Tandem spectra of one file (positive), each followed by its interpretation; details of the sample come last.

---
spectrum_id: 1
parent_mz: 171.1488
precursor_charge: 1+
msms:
  55.055: 122  # C4H7+
  70.065: 250  # C4H8N+
  72.045: 563  # C3H6NO+ loss of C6H13N
  72.081: 348  # C4H10N+ loss of C5H9NO
  79.054: 135  # C6H7+ loss of C3H12N2O
  81.070: 193  # C6H9+ loss of C3H10N2O
  83.049: 91  # C5H7O+ loss of C4H12N2
  83.086: 147  # C6H11+ loss of C3H8N2O
  84.081: 387  # C5H10N+ loss of C4H9NO
  86.096: 877  # C5H12N+ loss of C4H7NO
  89.071: 833  # C3H9N2O+ loss of C6H10
  98.096: 126  # C6H12N+ loss of C3H7NO
  107.049: 194
  107.952: 97
  109.065: 211
  110.071: 212
  111.044: 178
  116.071: 199
  122.019: 146
  123.946: 132
  125.061: 102
  125.072: 87
  125.961: 148
  127.077: 90
  128.951: 334
  129.102: 109  # C6H13N2O+ loss of C3H6
  130.967: 236
  135.044: 97
  137.060: 327
  143.118: 163  # C7H15N2O+ loss of C2H4
  146.961: 272
  148.977: 563
  149.963: 115
  150.014: 321
  155.070: 104
  171.149: 1000  # C9H19N2O+ precursor
Result: Ion formula probably C9H19N2O+. RT 0.8 min.

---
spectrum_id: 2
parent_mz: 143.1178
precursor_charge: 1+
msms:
  55.018: 47  # C3H3O+ loss of C4H12N2
  55.055: 42  # C4H7+ loss of C3H8N2O
  56.965: 64
  69.070: 137  # C5H9+ loss of C2H6N2O
  70.065: 78  # C4H8N+ loss of C3H7NO
  71.049: 71  # C4H7O+ loss of C3H8N2
  72.081: 62  # C4H10N+ loss of C3H5NO
  75.055: 162  # C2H7N2O+ loss of C5H8
  81.070: 38
  84.044: 634  # C4H6NO+ loss of C3H9N
  84.081: 126  # C5H10N+ loss of C2H5NO
  84.960: 937
  85.028: 89
  85.065: 58  # C5H9O+ loss of C2H6N2
  86.096: 1000  # C5H12N+ loss of C2H3NO
  87.100: 65
  88.039: 60
  97.065: 50  # C6H9O+ loss of CH6N2
  98.060: 225  # C5H8NO+ loss of C2H7N
  98.096: 270  # C6H12N+ loss of CH3NO
  99.044: 210
  100.112: 50  # C6H14N+ loss of HNCO
  102.970: 241
  103.054: 58
  110.071: 102
  116.071: 38
  116.972: 41
  120.024: 60
  120.981: 121
  121.966: 63
  122.019: 354
  126.055: 41
  126.091: 240  # C7H12NO+ loss of NH3
  127.039: 48
  128.951: 39
  143.117: 56  # C7H15N2O+ precursor
Result: Ion formula probably C7H15N2O+. RT 0.6 min.

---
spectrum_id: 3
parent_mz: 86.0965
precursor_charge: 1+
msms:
  53.003: 28
  56.050: 44  # C3H6N+ loss of C2H6
  56.965: 242
  57.058: 169
  58.066: 66  # C3H8N+ loss of C2H4
  69.034: 33
  69.070: 778  # C5H9+ loss of NH3
  70.065: 27
  70.073: 49
  72.937: 141
  79.018: 28
  86.096: 1000  # C5H12N+ precursor
Result: C5H12N+; most likely C5H11N as [M+H]+. No structure assigned. This scan alone may not settle the call. RT 0.8 min.
Structure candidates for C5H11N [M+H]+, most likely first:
- Piperidine, C1CCNCC1: 14%
- pentan-2-imine, CCCC(C)=N: 6%
- other: 80%

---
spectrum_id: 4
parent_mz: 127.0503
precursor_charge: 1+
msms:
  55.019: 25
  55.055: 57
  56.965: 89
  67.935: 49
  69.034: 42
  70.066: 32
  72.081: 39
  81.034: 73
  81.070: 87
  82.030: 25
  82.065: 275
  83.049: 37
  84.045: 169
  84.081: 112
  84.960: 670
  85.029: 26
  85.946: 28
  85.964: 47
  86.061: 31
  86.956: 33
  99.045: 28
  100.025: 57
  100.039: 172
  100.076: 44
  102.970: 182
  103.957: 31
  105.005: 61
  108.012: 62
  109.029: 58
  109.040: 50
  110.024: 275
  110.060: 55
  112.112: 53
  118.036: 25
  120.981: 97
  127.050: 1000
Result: Neutral losses: NH3 to 110.024, HCN to 100.039, HNCO to 84.045. Low-mass fragments fit 110.024 C5H4NO2+, 100.039 C4H6NO2+, 84.045 C4H6NO+, 55.055 C4H7+. RT 0.8 min.

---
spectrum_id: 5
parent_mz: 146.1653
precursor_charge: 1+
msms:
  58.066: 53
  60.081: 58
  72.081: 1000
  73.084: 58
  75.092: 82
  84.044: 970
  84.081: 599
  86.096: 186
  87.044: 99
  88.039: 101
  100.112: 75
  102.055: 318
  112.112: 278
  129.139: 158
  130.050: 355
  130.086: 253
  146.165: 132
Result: Best structure, with high confidence: spermidine, NCCCCNCCCN (C7H19N3, [M+H]+). Much of the strong signal is not assigned to this ion. RT 0.8 min.

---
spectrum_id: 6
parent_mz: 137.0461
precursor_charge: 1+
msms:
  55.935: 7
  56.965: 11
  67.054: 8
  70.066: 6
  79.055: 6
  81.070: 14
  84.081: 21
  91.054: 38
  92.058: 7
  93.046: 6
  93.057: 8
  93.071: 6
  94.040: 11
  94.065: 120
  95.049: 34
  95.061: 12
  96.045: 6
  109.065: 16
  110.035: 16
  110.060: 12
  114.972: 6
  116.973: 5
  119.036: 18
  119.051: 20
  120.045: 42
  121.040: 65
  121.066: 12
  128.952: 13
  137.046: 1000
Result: C5H5N4O+; most likely C5H4N4O as [M+H]+. No structure assigned. RT 0.8 min.

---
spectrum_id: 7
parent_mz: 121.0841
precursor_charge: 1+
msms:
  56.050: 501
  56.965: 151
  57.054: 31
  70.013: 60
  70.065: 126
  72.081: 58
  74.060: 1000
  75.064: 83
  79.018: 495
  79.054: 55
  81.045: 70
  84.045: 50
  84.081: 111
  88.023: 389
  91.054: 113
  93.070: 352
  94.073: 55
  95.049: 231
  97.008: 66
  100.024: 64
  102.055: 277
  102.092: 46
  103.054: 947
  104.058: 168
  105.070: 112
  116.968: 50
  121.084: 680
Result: Composition C8H10N+; not identified further. What was isolated is the M+1 isotope of that ion. RT 0.7 min.

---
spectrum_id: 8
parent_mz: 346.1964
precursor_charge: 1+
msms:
  60.045: 65  # C2H6NO+
  70.065: 62  # C4H8N+
  72.081: 531  # C4H10N+
  84.081: 33
  86.096: 1000  # C5H12N+
  87.100: 53
  105.066: 82  # C3H9N2O2+
  136.062: 40
  150.091: 36
  173.129: 38
  185.165: 655  # C10H21N2O+
  186.112: 90  # C9H16NO3+
  186.168: 81
  201.124: 76  # C9H17N2O3+
  213.160: 240  # C11H21N2O2+
  214.163: 33
  216.098: 69  # C8H14N3O4+
  247.130: 56  # C10H19N2O5+ loss of C5H9NO
  293.149: 74  # C15H21N2O4+ loss of 2 H2O + NH3
  311.159: 45  # C15H23N2O5+ loss of H2O + NH3
Result: C15H28N3O6+; most likely C15H27N3O6 as [M+H]+. No structure assigned. Class: Polypeptides. RT 0.7 min.
Structure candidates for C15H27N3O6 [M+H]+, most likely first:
- Val-Leu-Asp, CC(C)CC(NC(=O)C(N)C(C)C)C(=O)NC(CC(=O)O)C(=O)O: 11%
- Val-Ile-Asp, CCC(C)C(NC(=O)C(N)C(C)C)C(=O)NC(CC(=O)O)C(=O)O: 5%
- Leu-Val-Asp, CC(C)CC(N)C(=O)NC(C(=O)NC(CC(=O)O)C(=O)O)C(C)C: 3%
- other: 81%

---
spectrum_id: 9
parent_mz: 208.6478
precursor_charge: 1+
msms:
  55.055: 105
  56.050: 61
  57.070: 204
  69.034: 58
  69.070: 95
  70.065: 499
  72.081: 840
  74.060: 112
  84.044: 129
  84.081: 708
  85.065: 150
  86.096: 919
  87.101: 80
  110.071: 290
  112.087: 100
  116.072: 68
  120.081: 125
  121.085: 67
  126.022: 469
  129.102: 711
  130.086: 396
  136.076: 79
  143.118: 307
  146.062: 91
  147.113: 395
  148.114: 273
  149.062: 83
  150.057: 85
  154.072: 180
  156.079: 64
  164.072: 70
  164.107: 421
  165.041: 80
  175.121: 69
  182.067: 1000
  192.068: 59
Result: Unknown. RT 0.6 min.

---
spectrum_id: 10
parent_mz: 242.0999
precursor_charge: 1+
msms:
  69.070: 13  # C5H9+
  70.065: 98  # C4H8N+
  72.081: 31  # C4H10N+
  74.060: 11  # C3H8NO+
  81.034: 12  # C5H5O+
  83.060: 24
  84.044: 45  # C4H6NO+
  84.081: 51  # C5H10N+
  86.096: 145  # C5H12N+
  99.044: 19  # C5H7O2+
  101.071: 10
  110.071: 24
  112.037: 103  # C3H7NNaO2+
  112.049: 15
  116.071: 9  # C5H10NO2+
  117.055: 41  # C5H9O3+
  127.050: 223
  129.066: 15
  129.102: 51
  130.086: 18  # C6H12NO2+
  132.102: 19  # C6H14NO2+
  143.118: 8
  147.113: 20
  153.052: 84  # C6H10NaO3+ loss of C3H7NO2
  156.077: 16
  171.063: 10  # C6H12NaO4+ loss of C3H5NO
  175.119: 34
  187.144: 40
  196.144: 9
  197.129: 41
  224.089: 90  # C9H15NNaO4+ loss of H2O
  225.093: 12
  225.159: 10
  226.069: 18  # C8H13NNaO5+ loss of CH4
  226.155: 8
  242.100: 1000  # C9H17NNaO5+ precursor
Result: Composition C9H17NNaO5+; not identified further. RT 0.6 min.

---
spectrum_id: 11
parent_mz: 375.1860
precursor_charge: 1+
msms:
  70.065: 133  # C4H8N+
  72.081: 269  # C4H10N+
  84.044: 217  # C4H6NO+
  84.081: 130  # C5H10N+
  86.096: 1000  # C5H12N+
  102.055: 137  # C4H8NO2+
  118.086: 257  # C5H12NO2+
  120.081: 131  # C8H10N+
  129.066: 74  # C5H9N2O2+
  129.102: 179  # C6H13N2O+
  130.050: 103  # C5H8NO3+
  130.086: 82  # C6H12NO2+
  133.062: 55
  134.045: 169  # C4H8NO4+
  141.066: 70  # C6H9N2O2+
  143.118: 73  # C7H15N2O+
  147.077: 100  # C5H11N2O3+
  147.113: 78  # C6H15N2O2+
  148.061: 101  # C5H10NO4+
  157.133: 65  # C8H17N2O+
  159.076: 81  # C6H11N2O3+
  166.086: 114  # C9H12NO2+
  183.113: 115  # C9H15N2O2+
  187.072: 125  # C7H11N2O4+
  189.123: 99  # C8H17N2O3+
  197.129: 102  # C10H17N2O2+
  200.140: 118  # C9H18N3O2+
  201.123: 234  # C9H17N2O3+
  215.139: 122  # C10H19N2O3+
  216.123: 60  # C10H18NO4+
  229.118: 137  # C10H17N2O4+
  243.133: 73  # C11H19N2O4+
  245.080: 64
  263.087: 65  # C9H15N2O7+
  293.148: 64
  341.170: 64
Result: Ion formula probably C15H27N4O7+. RT 0.6 min.

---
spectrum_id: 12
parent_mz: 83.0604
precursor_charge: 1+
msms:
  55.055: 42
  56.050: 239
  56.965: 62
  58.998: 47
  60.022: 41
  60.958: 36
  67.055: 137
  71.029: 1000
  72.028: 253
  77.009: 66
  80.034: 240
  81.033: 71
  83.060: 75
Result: Composition C4H7N2+; not identified further. Possibly formed in the source. Much of the strong signal is not assigned to this ion. RT 0.7 min.

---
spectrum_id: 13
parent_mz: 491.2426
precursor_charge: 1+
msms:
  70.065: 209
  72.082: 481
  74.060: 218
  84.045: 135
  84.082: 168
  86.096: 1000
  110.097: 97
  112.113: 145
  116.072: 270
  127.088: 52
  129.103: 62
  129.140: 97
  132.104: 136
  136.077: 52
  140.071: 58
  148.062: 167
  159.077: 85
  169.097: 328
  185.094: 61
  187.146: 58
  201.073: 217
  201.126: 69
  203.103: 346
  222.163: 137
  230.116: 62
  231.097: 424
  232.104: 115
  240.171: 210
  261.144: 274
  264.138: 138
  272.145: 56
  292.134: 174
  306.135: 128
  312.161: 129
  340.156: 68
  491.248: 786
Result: Low-mass fragments fit 140.071 C7H10NO2+, 129.103 C6H13N2O+, 112.113 C7H14N+, 110.097 C7H12N+, 86.096 C5H12N+, 84.082 C5H10N+, 84.045 C4H6NO+, 74.060 C3H8NO+, 72.082 C4H10N+, 70.065 C4H8N+. RT 0.8 min.

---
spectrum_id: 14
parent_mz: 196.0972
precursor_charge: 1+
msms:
  56.050: 53  # C3H6N+
  70.065: 174  # C4H8N+
  72.081: 183  # C4H10N+
  74.061: 55  # C3H8NO+
  84.045: 101  # C4H6NO+
  84.081: 297  # C5H10N+
  85.029: 47  # C4H5O2+
  86.097: 114
  89.043: 59
  91.054: 94  # C7H7+
  95.050: 48  # C6H7O+
  95.060: 128
  105.071: 55
  107.050: 93  # C7H7O+ loss of C3H7NO2
  110.071: 177
  112.087: 95
  119.049: 188  # C8H7O+ loss of C2H7NO2
  120.046: 47
  120.081: 307  # C8H10N+ loss of C2H4O3
  129.104: 150
  130.086: 82  # C6H12NO2+ loss of C4H2O
  133.066: 55
  136.076: 1000  # C8H10NO+ loss of C2H4O2
  137.060: 520  # C8H9O2+ loss of C2H5NO
  137.081: 91
  138.066: 50
  147.044: 153  # C9H7O2+ loss of CH7NO
  147.113: 91
  149.964: 45
  151.077: 116
  172.953: 182
  172.980: 54
  174.987: 66
  179.073: 301
  190.966: 70
  196.101: 108
Result: [M+H]+ of C10H13NO3; best candidate, uncertain: Tyrosine methyl ester, COC(=O)C(N)Cc1ccc(O)cc1. RT 0.8 min.
Structure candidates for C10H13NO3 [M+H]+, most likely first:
- Tyrosine methyl ester, COC(=O)C(N)Cc1ccc(O)cc1: 57%
- other: 43%

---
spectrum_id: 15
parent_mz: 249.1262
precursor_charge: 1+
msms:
  55.055: 43  # C4H7+
  56.050: 70  # C3H6N+
  70.065: 70  # C4H8N+
  72.081: 1000  # C4H10N+
  73.084: 41
  74.060: 36
  84.045: 31
  84.081: 77  # C5H10N+
  86.096: 125  # C5H12N+
  104.053: 135  # C4H10NS+
  106.049: 33
  110.072: 51
  116.071: 61  # C5H10NO2+
  129.102: 36
  133.032: 44  # C5H9O2S+
  137.046: 278
  150.058: 219  # C5H12NO2S+ loss of C5H9NO
  156.079: 38
  186.115: 82
  214.108: 53
  222.044: 59
  232.118: 101
  249.126: 61  # C10H21N2O3S+ precursor
Result: C10H21N2O3S+; most likely C10H20N2O3S as [M+H]+. No structure assigned. Class: Carboxylic acids and derivatives. RT 0.7 min.
Structure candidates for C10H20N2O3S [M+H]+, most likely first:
- CSCCC(NC(=O)C(N)C(C)C)C(=O)O: 30%
- other: 70%

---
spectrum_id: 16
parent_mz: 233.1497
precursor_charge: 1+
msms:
  56.050: 90  # C3H6N+
  58.066: 33
  72.081: 75  # C4H10N+
  74.060: 1000  # C3H8NO+
  75.064: 37
  84.044: 39
  86.096: 347  # C5H12N+
  101.071: 67  # C4H9N2O+
  132.102: 312  # C6H14NO2+
  187.144: 246  # C9H19N2O2+ loss of CH2O2
  188.148: 40
  215.139: 56  # C10H19N2O3+ loss of H2O
  233.149: 135  # C10H21N2O4+ precursor
Result: C10H21N2O4+; most likely C10H20N2O4 as [M+H]+. No structure assigned. Class: Carboxylic acids and derivatives. RT 0.6 min.
Structure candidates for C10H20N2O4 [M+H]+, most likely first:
- Threonylleucine, CC(C)CC(NC(=O)C(N)C(C)O)C(=O)O: 30%
- Thr-Ile, CCC(C)C(NC(=O)C(N)C(C)O)C(=O)O: 10%
- other: 60%

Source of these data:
Sample origin: Mus musculus
Acquired on: Q-Exactive
Preparation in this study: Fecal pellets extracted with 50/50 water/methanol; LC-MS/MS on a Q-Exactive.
Genotype: LDLR knockout
Treatment: room air control
Cage: 12
Dose: 4 weeks
Time: collection 3
Extract: 50/50 water/methanol
Latitude and longitude as deposited: 32.84 N, 117.26 W
Setting: On counter
Material: feces
Medium: high-fat diet
Project: Mouse Fecal Metabolites
